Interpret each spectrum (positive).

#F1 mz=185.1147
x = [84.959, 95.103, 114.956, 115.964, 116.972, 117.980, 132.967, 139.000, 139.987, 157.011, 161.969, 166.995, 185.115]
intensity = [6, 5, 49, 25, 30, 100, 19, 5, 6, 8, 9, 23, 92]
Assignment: Reads as inorganic or metal-containing ion.

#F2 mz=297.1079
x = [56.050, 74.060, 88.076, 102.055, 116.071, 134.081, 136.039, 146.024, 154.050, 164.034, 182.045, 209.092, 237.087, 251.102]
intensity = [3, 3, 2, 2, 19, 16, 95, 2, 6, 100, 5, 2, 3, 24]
label = ["", "", "", "", "C5H10NO2+ loss of C8H7NO4", "C5H12NO3+ loss of C8H5NO3", "C7H6NO2+ loss of C6H11NO4", "", "C7H8NO3+ loss of C6H9NO3", "C8H6NO3+ loss of C5H11NO3", "C8H8NO4+ loss of C5H9NO2", "", "", "C12H15N2O4+ loss of CH2O2"]
Assignment: Likely COC(=O)C(NC(=O)c1cccc(NC=O)c1O)C(C)O (C13H16N2O6, [M+H]+). Likely class: Benzene and substituted derivatives.
Possible structures for C13H16N2O6 [M+H]+ (probability): COC(=O)C(NC(=O)c1cccc(NC=O)c1O)C(C)O 82%; none of these 18%

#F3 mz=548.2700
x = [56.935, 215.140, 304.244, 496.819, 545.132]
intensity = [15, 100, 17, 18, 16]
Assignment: The ion is C25H42NO12+. This ion alone may not settle the call. Some main peaks are unassigned, so the spectrum may be mixed.

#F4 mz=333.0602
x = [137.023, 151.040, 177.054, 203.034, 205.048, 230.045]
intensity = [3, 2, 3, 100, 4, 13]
label = ["", "", "", "C11H7O4+ loss of C5H6O4", "", ""]
Assignment: Best ion formula, uncertain: C16H13O8+.

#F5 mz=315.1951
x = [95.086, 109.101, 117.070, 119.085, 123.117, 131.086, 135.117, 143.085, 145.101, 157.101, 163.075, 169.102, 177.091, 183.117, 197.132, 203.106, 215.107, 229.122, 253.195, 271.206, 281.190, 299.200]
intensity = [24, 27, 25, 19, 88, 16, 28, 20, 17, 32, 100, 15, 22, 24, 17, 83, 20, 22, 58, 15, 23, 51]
label = ["C7H11+", "C8H13+", "C9H9+ loss of C11H18O3", "C9H11+ loss of C11H16O3", "C9H15+ loss of C11H12O3", "C10H11+ loss of C10H16O3", "C10H15+ loss of C10H12O3", "C11H11+ loss of C9H16O3", "C11H13+ loss of C9H14O3", "C12H13+ loss of C8H14O3", "C10H11O2+ loss of C10H16O", "C13H13+ loss of C7H14O3", "C11H13O2+ loss of C9H14O", "C14H15+ loss of C6H12O3", "C15H17+ loss of C5H10O3", "C13H15O2+ loss of C7H12O", "C14H15O2+ loss of C6H12O", "C15H17O2+ loss of C5H10O", "C19H25+ loss of CH2O3", "C19H27O+ loss of CO2", "", ""]
Assignment: C20H27O3+; most likely C20H26O3 as [M+H]+. No structure assigned. Likely class: Prenol lipids.

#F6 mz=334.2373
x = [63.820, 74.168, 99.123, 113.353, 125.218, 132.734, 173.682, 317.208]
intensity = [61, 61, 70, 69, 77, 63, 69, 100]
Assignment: The ion is C20H32NO3+. This ion alone may not settle the call. Some main peaks are unassigned, so the spectrum may be mixed.

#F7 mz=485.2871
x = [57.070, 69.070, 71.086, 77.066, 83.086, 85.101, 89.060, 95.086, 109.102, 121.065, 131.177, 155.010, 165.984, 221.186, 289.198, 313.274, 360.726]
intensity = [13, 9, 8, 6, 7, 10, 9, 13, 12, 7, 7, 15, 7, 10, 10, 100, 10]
label = ["C4H9+", "C5H9+", "C5H11+", "", "C6H11+", "C6H13+", "C4H9O2+", "C7H11+", "C8H13+", "C8H9O+", "", "C3H8O5P+", "", "", "", "C19H37O3+ loss of C3H9O6P", ""]
Assignment: Tentatively the lipid LPG 16:0 (C22H45O9P, [M+H]+).

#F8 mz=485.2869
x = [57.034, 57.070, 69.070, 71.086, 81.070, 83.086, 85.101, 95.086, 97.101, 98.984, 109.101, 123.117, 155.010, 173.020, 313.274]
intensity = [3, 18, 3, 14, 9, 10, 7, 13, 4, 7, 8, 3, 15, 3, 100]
label = ["", "C4H9+", "", "C5H11+", "C6H9+", "C6H11+", "C6H13+", "C7H11+", "", "H4O4P+", "C8H13+", "", "C3H8O5P+", "", "C19H37O3+ loss of C3H9O6P"]
Assignment: Tentatively the lipid LPG 16:0 (C22H45O9P, [M+H]+).

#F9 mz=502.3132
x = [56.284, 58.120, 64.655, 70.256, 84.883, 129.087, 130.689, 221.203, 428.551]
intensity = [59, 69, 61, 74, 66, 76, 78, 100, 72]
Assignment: The ion is C22H49NO9P+. This ion alone may not settle the call. Some main peaks are unassigned, so the spectrum may be mixed.

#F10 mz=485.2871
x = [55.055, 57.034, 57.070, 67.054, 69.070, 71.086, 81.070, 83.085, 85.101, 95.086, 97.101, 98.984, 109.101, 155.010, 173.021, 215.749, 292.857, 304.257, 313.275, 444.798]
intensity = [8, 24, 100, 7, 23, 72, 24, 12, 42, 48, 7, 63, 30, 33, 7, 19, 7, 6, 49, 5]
label = ["C4H7+", "C3H5O+", "C4H9+", "C5H7+", "C5H9+", "C5H11+", "C6H9+", "C6H11+", "C6H13+", "C7H11+", "C7H13+", "H4O4P+", "C8H13+", "C3H8O5P+", "C3H10O6P+", "", "", "", "", ""]
Assignment: Probably LPG 16:0, C22H45O9P, as [M+H]+. A better scan would help confirm this.
